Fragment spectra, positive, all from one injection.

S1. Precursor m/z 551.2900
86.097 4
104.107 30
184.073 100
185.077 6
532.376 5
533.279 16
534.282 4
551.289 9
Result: Low-mass fragments fit 104.107 C5H14NO+. Often a marker: 104.107 (choline); isomers are possible. It comes off at 15.3 min.

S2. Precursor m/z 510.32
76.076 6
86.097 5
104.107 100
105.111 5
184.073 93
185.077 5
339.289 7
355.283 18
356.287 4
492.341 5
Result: Low-mass fragments fit 104.107 C5H14NO+, 76.076 C3H10NO+. Often a marker: 104.107 (choline); isomers are possible. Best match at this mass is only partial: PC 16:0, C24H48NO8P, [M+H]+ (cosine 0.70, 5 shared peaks). It comes off at 15.4 min.

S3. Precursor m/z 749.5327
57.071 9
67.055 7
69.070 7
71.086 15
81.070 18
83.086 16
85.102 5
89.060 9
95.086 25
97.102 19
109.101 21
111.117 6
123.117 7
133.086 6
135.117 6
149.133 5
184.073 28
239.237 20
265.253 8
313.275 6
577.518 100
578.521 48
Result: Low-mass fragments fit 149.133 C11H17+, 135.117 C10H15+, 133.086 C6H13O3+, 123.117 C9H15+, 111.117 C8H15+, 109.101 C8H13+, 97.102 C7H13+, 95.086 C7H11+, 89.060 C4H9O2+, 85.102 C6H13+, 83.086 C6H11+, 81.070 C6H9+, 71.086 C5H11+, 69.070 C5H9+, 67.055 C5H7+. It comes off at 15.4 min.

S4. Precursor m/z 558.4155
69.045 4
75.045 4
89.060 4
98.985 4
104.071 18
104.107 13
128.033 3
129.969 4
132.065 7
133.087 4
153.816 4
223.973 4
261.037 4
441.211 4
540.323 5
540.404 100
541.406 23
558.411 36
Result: Low-mass fragments fit 132.065 C5H10NO3+, 104.107 C5H14NO+, 104.071 C4H10NO2+. It comes off at 15.4 min.

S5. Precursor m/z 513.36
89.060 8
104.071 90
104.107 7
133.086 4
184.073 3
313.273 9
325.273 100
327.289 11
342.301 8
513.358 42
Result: Low-mass fragments fit 104.107 C5H14NO+, 104.071 C4H10NO2+, 89.060 C4H9O2+. It comes off at 15.4 min.

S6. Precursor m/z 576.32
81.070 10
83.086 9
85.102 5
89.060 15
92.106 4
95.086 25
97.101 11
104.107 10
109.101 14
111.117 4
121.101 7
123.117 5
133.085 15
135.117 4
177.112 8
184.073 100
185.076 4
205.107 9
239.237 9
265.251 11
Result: Low-mass fragments fit 121.101 C9H13+, 109.101 C8H13+, 104.107 C5H14NO+, 97.101 C7H13+, 95.086 C7H11+, 89.060 C4H9O2+, 83.086 C6H11+, 81.070 C6H9+. Often a marker: 89.060 (polyethylene glycol unit); isomers are possible. It comes off at 15.4 min.

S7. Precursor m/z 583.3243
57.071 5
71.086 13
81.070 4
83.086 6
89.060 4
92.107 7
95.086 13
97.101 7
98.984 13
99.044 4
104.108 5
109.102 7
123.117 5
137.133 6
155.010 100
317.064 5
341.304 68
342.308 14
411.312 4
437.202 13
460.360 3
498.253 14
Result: Low-mass fragments fit 137.133 C10H17+, 109.102 C8H13+, 97.101 C7H13+, 95.086 C7H11+, 83.086 C6H11+, 71.086 C5H11+. It comes off at 15.4 min.

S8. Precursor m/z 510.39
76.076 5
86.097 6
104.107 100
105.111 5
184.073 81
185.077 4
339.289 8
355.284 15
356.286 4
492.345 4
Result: Low-mass fragments fit 104.107 C5H14NO+, 86.097 C5H12N+, 76.076 C3H10NO+. Often a marker: 104.107 (choline); isomers are possible. It comes off at 15.4 min.

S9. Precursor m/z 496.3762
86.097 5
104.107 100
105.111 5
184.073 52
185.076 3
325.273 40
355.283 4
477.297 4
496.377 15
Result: Low-mass fragments fit 104.107 C5H14NO+, 86.097 C5H12N+. Often a marker: 104.107 (choline); isomers are possible. It comes off at 15.5 min.

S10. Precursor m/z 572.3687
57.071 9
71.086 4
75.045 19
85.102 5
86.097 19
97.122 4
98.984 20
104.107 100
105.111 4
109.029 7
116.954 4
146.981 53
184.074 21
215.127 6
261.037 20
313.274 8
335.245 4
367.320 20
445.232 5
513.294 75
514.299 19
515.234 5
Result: Low-mass fragments fit 109.029 C6H5O2+, 104.107 C5H14NO+, 86.097 C5H12N+, 75.045 C3H7O2+, 57.071 C4H9+. Often a marker: 104.107 (choline); isomers are possible. It comes off at 15.5 min.

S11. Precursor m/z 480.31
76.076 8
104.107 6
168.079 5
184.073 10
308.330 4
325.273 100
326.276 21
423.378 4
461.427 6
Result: Low-mass fragments fit 104.107 C5H14NO+, 76.076 C3H10NO+. It comes off at 15.5 min.

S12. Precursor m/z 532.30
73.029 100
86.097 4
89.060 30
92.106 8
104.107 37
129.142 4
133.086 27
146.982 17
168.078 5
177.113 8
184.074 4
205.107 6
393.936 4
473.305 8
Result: Low-mass fragments fit 133.086 C6H13O3+, 104.107 C5H14NO+, 89.060 C4H9O2+, 73.029 C3H5O2+. Often a marker: 133.086 (polyethylene glycol unit), 104.107 (choline), 89.060 (polyethylene glycol unit); isomers are possible. It comes off at 15.6 min.

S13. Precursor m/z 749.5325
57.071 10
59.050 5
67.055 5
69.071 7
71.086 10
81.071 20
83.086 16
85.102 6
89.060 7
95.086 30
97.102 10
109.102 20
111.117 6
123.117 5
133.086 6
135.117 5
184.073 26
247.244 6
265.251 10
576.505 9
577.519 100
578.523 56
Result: Low-mass fragments fit 135.117 C10H15+, 123.117 C9H15+, 111.117 C8H15+, 109.102 C8H13+, 97.102 C7H13+, 95.086 C7H11+, 89.060 C4H9O2+, 85.102 C6H13+, 83.086 C6H11+, 81.071 C6H9+, 71.086 C5H11+, 69.071 C5H9+, 59.050 C3H7O+. It comes off at 15.6 min.

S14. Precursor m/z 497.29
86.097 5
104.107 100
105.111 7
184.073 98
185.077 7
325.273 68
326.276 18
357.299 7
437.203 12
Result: Low-mass fragments fit 104.107 C5H14NO+, 86.097 C5H12N+. Often a marker: 104.107 (choline); isomers are possible. It comes off at 15.6 min.

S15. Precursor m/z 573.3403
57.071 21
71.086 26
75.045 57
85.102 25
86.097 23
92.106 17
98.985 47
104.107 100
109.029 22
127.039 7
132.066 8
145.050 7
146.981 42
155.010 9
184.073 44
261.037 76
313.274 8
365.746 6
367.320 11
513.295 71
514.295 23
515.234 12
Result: Low-mass fragments fit 145.050 C6H9O4+, 132.066 C5H10NO3+, 127.039 C6H7O3+, 109.029 C6H5O2+, 104.107 C5H14NO+, 86.097 C5H12N+, 85.102 C6H13+, 75.045 C3H7O2+, 71.086 C5H11+. Often a marker: 104.107 (choline); isomers are possible. It comes off at 15.6 min.

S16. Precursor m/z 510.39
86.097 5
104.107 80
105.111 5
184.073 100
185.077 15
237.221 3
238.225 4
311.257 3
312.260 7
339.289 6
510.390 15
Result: Low-mass fragments fit 104.107 C5H14NO+. Often a marker: 104.107 (choline); isomers are possible. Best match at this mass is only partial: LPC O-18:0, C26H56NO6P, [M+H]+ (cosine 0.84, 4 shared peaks). It comes off at 15.7 min.

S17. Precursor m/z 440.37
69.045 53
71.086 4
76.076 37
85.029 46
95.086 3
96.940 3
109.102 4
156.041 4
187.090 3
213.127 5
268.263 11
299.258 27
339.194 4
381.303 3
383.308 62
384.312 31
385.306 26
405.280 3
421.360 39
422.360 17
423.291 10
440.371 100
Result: Low-mass fragments fit 109.102 C8H13+, 95.086 C7H11+, 85.029 C4H5O2+, 76.076 C3H10NO+, 71.086 C5H11+, 69.045 C3H5N2+. It comes off at 15.7 min.

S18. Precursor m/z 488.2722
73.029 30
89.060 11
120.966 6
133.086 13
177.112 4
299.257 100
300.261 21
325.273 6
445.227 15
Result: Low-mass fragments fit 89.060 C4H9O2+, 73.029 C3H5O2+. It comes off at 15.7 min.

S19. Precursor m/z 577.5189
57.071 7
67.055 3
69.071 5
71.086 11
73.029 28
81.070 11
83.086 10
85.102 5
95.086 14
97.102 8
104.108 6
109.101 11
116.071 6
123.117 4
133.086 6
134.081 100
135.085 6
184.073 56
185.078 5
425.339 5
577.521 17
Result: Low-mass fragments fit 134.081 C5H12NO3+, 133.086 C6H13O3+, 116.071 C5H10NO2+, 109.101 C8H13+, 104.108 C5H14NO+, 97.102 C7H13+, 95.086 C7H11+, 85.102 C6H13+, 83.086 C6H11+, 81.070 C6H9+, 73.029 C3H5O2+, 71.086 C5H11+. It comes off at 15.7 min.

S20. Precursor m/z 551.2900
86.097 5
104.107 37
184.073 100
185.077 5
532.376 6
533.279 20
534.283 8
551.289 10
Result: Low-mass fragments fit 104.107 C5H14NO+, 86.097 C5H12N+. Often a marker: 104.107 (choline); isomers are possible. It comes off at 15.7 min.

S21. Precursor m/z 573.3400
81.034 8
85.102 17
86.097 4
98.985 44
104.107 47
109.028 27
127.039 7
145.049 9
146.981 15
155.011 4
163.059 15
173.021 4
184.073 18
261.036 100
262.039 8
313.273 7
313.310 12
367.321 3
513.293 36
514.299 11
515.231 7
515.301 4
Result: Low-mass fragments fit 109.028 C6H5O2+, 104.107 C5H14NO+, 85.102 C6H13+, 81.034 C5H5O+. Often a marker: 104.107 (choline); isomers are possible. It comes off at 15.8 min.

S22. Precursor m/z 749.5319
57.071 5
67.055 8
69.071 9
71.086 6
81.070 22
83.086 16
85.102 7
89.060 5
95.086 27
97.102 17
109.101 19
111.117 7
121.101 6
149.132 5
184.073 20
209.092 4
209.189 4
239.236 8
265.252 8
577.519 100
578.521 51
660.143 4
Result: Low-mass fragments fit 149.132 C11H17+, 121.101 C9H13+, 111.117 C8H15+, 109.101 C8H13+, 97.102 C7H13+, 95.086 C7H11+, 89.060 C4H9O2+, 85.102 C6H13+, 83.086 C6H11+, 81.070 C6H9+, 71.086 C5H11+, 69.071 C5H9+, 67.055 C5H7+. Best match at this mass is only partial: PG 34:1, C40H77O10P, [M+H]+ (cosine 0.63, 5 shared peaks). It comes off at 15.8 min.

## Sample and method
Organism or sample type: Theonella swinhoei
Acquired on: Q Exactive
Preparation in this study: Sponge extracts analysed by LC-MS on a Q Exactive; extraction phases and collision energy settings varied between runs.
Material: sponge tissue
Data set: Theonella swinhoei (white chemotype)
